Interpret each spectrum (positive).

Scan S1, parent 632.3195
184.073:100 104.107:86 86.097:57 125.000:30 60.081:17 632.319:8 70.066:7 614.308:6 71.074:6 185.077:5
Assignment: Small ions: 104.107 C5H14NO+, 86.097 C5H12N+, 70.066 C4H8N+, 60.081 C3H10N+. Commonly read as 104.107 (choline), though other structures fit. Candidate ion formulas, none certain: C35H47NNaO8+, score 0.17. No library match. tR 2.3 min.

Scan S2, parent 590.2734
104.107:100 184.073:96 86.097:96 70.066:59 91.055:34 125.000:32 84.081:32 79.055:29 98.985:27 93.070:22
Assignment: Small ions: 104.107 C5H14NO+, 93.070 C7H9+, 91.055 C7H7+, 86.097 C5H12N+, 84.081 C5H10N+, 79.055 C6H7+, 70.066 C4H8N+. Commonly read as 104.107 (choline), 91.055 (benzyl or tropylium), 84.081 (lysine or pipecolate immonium), though other structures fit. No confident formula. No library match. tR 2.3 min.

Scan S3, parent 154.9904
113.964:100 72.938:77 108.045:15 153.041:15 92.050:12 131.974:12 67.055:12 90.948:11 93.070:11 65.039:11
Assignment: Likely iron adduct ion: FeC4H7N2O+. Confidence 0.94. tR 2.3 min.

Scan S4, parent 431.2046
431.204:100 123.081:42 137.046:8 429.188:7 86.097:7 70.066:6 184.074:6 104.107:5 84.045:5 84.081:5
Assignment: Small ions: 104.107 C5H14NO+, 86.097 C5H12N+, 84.081 C5H10N+, 84.045 C4H6NO+, 70.066 C4H8N+. No confident formula. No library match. tR 2.3 min.

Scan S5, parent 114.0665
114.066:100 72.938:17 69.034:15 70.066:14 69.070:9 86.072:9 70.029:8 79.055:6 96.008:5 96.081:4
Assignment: Composition C4H8N3O+; not identified further. This scan alone may not settle the call. tR 2.3 min.

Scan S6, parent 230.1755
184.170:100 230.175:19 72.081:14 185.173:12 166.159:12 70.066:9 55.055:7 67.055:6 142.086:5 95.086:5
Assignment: Likely formula C12H23NO3 ([M+H]+, ion C12H24NO3+). Likely class: Carboxylic acids and derivatives. Confidence 0.83. tR 2.3 min.
Peaks:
m/z 55.055 C4H7+
m/z 67.055 C5H7+
m/z 70.066 C4H8N+
m/z 72.081 C4H10N+
m/z 95.086 C7H11+
m/z 142.086 C7H12NO2+ loss of C5H12O
m/z 166.159 C11H20N+ loss of CH2O2 + H2O
m/z 184.170 C11H22NO+ loss of CH2O2
m/z 230.175 C12H24NO3+ (precursor)

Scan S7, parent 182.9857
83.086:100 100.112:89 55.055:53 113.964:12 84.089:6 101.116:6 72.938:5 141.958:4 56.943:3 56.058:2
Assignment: Likely iron adduct ion: FeC5H7N2O2+. This scan alone may not settle the call. Confidence 0.90. tR 2.3 min.

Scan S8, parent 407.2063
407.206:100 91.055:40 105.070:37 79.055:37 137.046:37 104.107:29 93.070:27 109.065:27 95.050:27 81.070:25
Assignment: Small ions: 109.065 C7H9O+, 105.070 C8H9+, 104.107 C5H14NO+, 95.050 C6H7O+, 93.070 C7H9+, 91.055 C7H7+, 81.070 C6H9+, 79.055 C6H7+. Commonly read as 104.107 (choline), 91.055 (benzyl or tropylium), though other structures fit. Candidate ion formulas, none certain: C23H27N4O3+, score 0.22. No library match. tR 2.3 min.

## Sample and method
Organism: Mus musculus
Mass spectrometer: Q Exactive
Preparation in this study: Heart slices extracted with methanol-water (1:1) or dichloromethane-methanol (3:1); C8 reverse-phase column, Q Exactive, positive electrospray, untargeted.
Material: heart slices
Latitude and longitude as deposited: 35.19 N, 97.44 W
Method: C8 column, positive mode, Q Exactive
Extract: methanol-water (1:1)
Study: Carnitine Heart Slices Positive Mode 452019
